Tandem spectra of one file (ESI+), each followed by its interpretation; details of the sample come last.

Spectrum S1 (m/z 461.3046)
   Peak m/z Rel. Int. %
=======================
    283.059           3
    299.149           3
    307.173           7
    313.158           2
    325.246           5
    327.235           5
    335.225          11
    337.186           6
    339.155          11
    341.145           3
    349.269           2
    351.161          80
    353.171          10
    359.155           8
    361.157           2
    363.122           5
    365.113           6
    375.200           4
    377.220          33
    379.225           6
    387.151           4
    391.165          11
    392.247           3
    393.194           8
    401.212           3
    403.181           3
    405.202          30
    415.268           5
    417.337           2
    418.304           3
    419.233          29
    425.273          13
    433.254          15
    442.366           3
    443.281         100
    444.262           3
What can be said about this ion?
Best ion formula, uncertain: C31H41O3+. May be an in-source fragment. Much of the strong signal is not assigned to this ion. Retention 6.1 min.

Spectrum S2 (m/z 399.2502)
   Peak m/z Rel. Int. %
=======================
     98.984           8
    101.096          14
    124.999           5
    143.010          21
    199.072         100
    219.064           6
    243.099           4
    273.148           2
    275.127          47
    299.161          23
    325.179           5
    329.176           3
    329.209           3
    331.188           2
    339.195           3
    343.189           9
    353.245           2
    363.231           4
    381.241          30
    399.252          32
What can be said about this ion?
Likely Tri(butoxyethyl)phosphate, CCCCOCCOP(=O)(OCCOCCCC)OCCOCCCC (C18H39O7P, [M+H]+). Likely class: Organic phosphoric acids and derivatives. Retention 6.1 min.
Chance of each structure for C18H39O7P [M+H]+: Tri(butoxyethyl)phosphate, CCCCOCCOP(=O)(OCCOCCCC)OCCOCCCC 84% | other 16%
Fragment ions: m/z 399.252 precursor | m/z 299.161 C12H28O6P+ (piece *OP(=O)(OCCOCCCC)OCCOCCCC) | m/z 243.099 C8H20O6P+ | m/z 199.072 C6H16O5P+ | m/z 143.010 C2H8O5P+ | m/z 124.999 C2H6O4P+ | m/z 101.096 C6H13O+ (piece *CCOCCCC) | m/z 98.984 H4O4P+

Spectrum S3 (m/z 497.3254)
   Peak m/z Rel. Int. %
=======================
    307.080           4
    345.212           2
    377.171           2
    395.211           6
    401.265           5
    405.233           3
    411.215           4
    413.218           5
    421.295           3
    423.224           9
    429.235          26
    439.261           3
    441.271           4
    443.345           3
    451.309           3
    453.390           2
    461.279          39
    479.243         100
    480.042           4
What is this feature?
Composition C31H45O5+; not identified further. A better scan would help confirm this. Much of the strong signal is not assigned to this ion. Retention 6.1 min.

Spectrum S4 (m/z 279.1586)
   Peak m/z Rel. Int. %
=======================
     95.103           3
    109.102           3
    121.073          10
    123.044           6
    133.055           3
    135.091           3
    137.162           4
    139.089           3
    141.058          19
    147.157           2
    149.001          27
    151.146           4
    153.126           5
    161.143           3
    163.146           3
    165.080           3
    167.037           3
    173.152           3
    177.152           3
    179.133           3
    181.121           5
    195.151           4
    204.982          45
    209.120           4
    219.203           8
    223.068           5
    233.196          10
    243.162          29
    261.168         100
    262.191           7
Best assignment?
Best ion formula, uncertain: C16H23O4+. A better scan would help confirm this. Much of the strong signal is not assigned to this ion. Retention 6.2 min.

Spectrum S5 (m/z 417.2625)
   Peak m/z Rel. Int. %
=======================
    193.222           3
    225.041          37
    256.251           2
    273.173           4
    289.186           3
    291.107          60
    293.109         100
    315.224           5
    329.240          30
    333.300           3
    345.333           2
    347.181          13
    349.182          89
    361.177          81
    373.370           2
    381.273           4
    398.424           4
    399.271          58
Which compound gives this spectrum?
Composition C25H37O5+; not identified further. A better scan would help confirm this. Much of the strong signal is not assigned to this ion. Retention 6.2 min.

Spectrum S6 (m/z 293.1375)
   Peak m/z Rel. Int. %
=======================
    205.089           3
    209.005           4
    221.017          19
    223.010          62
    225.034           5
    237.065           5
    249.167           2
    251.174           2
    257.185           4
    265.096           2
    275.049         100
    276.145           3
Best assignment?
Composition C16H21O5+; not identified further. A better scan would help confirm this. Much of the strong signal is not assigned to this ion. Retention 6.3 min.

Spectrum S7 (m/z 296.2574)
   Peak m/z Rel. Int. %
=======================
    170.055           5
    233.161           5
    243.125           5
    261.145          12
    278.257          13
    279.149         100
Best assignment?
Best ion formula, uncertain: C18H34NO2+. Much of the strong signal is not assigned to this ion. Retention 6.3 min.

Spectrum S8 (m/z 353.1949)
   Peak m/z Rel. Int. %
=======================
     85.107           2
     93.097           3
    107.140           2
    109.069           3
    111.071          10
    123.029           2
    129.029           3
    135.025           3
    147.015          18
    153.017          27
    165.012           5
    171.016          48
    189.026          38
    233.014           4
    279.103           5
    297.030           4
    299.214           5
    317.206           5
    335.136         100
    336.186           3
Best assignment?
Composition C19H29O6+; not identified further. A better scan would help confirm this. Much of the strong signal is not assigned to this ion. Retention 6.3 min.

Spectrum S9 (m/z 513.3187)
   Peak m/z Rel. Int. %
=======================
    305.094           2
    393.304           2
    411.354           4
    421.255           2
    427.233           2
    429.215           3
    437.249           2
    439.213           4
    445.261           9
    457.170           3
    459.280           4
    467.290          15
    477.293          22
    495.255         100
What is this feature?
Composition C31H45O6+; not identified further. A better scan would help confirm this. Much of the strong signal is not assigned to this ion. Retention 6.4 min.

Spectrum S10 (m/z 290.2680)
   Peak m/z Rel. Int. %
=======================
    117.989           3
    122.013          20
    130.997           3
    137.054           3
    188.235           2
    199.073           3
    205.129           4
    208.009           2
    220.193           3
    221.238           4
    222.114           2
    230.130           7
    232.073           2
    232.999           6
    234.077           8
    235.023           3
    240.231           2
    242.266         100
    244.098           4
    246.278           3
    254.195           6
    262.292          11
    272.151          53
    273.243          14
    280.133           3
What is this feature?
Best ion formula, uncertain: C16H36NO3+. Much of the strong signal is not assigned to this ion. Retention 6.4 min.

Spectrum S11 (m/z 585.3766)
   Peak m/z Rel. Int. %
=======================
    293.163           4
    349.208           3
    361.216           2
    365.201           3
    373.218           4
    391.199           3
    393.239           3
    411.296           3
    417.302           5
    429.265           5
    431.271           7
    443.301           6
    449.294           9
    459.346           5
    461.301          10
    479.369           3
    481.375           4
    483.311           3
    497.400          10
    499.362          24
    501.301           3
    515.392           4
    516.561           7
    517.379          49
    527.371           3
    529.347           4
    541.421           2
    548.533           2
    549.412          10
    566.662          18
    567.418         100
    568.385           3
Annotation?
Composition C35H53O7+; not identified further. A better scan would help confirm this. Much of the strong signal is not assigned to this ion. Retention 6.4 min.

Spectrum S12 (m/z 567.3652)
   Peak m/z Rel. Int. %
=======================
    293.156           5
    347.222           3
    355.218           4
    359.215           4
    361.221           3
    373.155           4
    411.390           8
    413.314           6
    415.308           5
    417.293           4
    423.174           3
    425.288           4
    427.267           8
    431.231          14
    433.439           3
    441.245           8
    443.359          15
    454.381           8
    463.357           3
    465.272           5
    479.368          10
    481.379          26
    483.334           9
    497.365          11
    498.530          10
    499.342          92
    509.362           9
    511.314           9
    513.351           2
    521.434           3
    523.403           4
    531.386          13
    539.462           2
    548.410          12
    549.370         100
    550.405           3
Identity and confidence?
Composition C35H51O6+; not identified further. A better scan would help confirm this. Much of the strong signal is not assigned to this ion. Retention 6.4 min.

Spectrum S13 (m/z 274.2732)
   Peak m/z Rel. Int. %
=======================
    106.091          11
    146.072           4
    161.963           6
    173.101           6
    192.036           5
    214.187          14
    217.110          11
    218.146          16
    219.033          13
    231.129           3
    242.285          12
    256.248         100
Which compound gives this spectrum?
Best ion formula, uncertain: C16H36NO2+. A better scan would help confirm this. Much of the strong signal is not assigned to this ion. Retention 6.5 min.

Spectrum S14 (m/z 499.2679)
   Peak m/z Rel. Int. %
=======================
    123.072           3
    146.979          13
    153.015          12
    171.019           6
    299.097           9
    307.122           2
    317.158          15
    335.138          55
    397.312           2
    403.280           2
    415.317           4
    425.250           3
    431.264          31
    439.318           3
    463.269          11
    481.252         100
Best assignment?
Best ion formula, uncertain: C29H39O7+. A better scan would help confirm this. Retention 6.5 min.

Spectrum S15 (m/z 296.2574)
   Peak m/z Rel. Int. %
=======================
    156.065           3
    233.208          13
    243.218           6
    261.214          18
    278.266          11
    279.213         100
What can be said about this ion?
Best ion formula, uncertain: C18H34NO2+. A better scan would help confirm this. Much of the strong signal is not assigned to this ion. Retention 6.5 min.

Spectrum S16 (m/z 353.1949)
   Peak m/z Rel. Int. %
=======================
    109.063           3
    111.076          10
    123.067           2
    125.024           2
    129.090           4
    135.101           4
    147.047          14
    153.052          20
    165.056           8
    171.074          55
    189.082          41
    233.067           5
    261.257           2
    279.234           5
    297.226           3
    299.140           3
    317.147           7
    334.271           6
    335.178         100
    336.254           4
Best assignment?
Composition C19H29O6+; not identified further. A better scan would help confirm this. Much of the strong signal is not assigned to this ion. Retention 6.5 min.

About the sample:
Source given for the study: soil microbial community
MS platform: LTQ Orbitrap Velos Pro
Sample: treatment: rewetting with water to 19% gravimetric water; time: 30 min after wet-up; material: arid grassland soil; method: LC-MS/MS positive mode, reversed-phase lipidomics
Study: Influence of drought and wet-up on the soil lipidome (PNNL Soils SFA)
